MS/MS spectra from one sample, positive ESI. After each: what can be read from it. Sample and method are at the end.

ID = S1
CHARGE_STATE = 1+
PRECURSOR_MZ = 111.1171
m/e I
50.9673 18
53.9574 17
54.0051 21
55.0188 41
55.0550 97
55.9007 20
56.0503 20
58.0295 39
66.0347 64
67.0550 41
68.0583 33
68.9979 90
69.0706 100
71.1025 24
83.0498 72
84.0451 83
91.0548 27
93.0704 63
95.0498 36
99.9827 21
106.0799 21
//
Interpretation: Tentative composition C8H15+. This ion alone may not settle the call. Much of the strong signal is not assigned to this ion. The spectrum may be mixed. RT = 0.2 min Energy setting: 55.

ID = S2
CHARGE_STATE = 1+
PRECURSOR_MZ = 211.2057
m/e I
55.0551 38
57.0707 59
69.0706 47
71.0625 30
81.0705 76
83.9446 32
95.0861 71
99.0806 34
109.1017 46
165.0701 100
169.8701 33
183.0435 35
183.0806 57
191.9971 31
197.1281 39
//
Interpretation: Tentative composition C14H27O+. (p = 0.70) The spectrum may be mixed. RT = 0.3 min Energy setting: 55.
Possible structures for C14H26O [M+H]+ (probability): 7E-Tetradecen-2-one, CCCCCCC=CCCCCC(C)=O, p=13% | other, p=87%
Peak assignments: 55.0551 C4H7+ | 57.0707 C4H9+ | 69.0706 C5H9+ | 81.0705 C6H9+ | 95.0861 C7H11+ | 99.0806 C6H11O+ | 109.1017 C8H13+

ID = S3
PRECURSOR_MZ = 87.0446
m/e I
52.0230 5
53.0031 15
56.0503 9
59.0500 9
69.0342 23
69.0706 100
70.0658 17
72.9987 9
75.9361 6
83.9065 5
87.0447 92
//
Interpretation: Small ions: 69.0342 C4H5O+. No confident formula. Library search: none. The spectrum may be mixed. RT = 0.3 min Energy setting: 55.

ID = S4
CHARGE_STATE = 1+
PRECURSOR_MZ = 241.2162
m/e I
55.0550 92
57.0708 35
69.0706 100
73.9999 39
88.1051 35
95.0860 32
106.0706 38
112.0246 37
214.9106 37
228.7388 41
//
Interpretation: Likely formula C15H28O2 ([M+H]+, ion C15H29O2+). (p = 0.74). RT = 0.2 min Energy setting: 55.
Possible structures for C15H28O2 [M+H]+ (probability): Cyclopentadecanolide, O=C1CCCCCCCCCCCCCCO1, p=49% | other, p=51%
Peak assignments: 55.0550 C4H7+ | 57.0708 C4H9+ | 69.0706 C5H9+ | 95.0860 C7H11+

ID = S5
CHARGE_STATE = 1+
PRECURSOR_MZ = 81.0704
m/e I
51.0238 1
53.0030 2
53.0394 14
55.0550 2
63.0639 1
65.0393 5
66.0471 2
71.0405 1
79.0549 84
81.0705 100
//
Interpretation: Neutral losses: C2H4 to 53.0394. Small ions: 79.0549 C6H7+, 65.0393 C5H5+. No confident formula. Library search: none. RT = 0.2 min Energy setting: 55.

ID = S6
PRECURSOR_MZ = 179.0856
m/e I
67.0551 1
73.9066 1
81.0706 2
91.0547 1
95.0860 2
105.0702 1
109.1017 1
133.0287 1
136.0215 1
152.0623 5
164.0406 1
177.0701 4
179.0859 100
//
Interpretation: The ion is C14H11+. Possibly formed in the source. RT = 0.3 min Energy setting: 55.

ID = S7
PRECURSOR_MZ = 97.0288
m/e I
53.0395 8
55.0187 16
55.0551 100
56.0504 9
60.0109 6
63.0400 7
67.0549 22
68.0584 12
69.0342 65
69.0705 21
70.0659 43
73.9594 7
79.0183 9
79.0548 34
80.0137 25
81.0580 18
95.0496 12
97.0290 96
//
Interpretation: Neutral losses: CO to 69.0342. Small ions: 79.0183 C5H3O+, 69.0342 C4H5O+. No confident formula. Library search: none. The spectrum may be mixed. RT = 0.2 min Energy setting: 55.

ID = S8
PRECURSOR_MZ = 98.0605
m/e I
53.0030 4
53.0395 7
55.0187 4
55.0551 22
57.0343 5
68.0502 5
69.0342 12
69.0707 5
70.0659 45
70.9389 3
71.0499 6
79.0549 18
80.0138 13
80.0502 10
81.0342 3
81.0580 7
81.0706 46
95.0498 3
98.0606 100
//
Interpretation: Neutral losses: H2O to 80.0502, CO to 70.0659, HNCO to 55.0551, CH3NO to 53.0395. Small ions: 81.0342 C5H5O+, 80.0502 C5H6N+, 71.0499 C4H7O+, 70.0659 C4H8N+, 69.0342 C4H5O+, 68.0502 C4H6N+. Often a marker: 70.0659 (proline immonium); isomers are possible. No confident formula. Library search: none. RT = 0.3 min Energy setting: 55.

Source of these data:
Sample origin: Bacteroides fragilis
Acquired on: Thermo Q-Exactive HF
Study design: Stable isotope-resolved metabolomics of polyamine biosynthesis by gut microbes. Fecal microbes from healthy humans and mice, and single Bacteroides strains, were incubated anaerobically with 13C-labelled inulin. Human and mouse microbiomes are compared.
Method: Fmoc-derivatization-LC-HRMS
Time: 24 h
Material: microbial cells
Strain: ATCC 25285
Treatment: 13C-labelled inulin tracer
Data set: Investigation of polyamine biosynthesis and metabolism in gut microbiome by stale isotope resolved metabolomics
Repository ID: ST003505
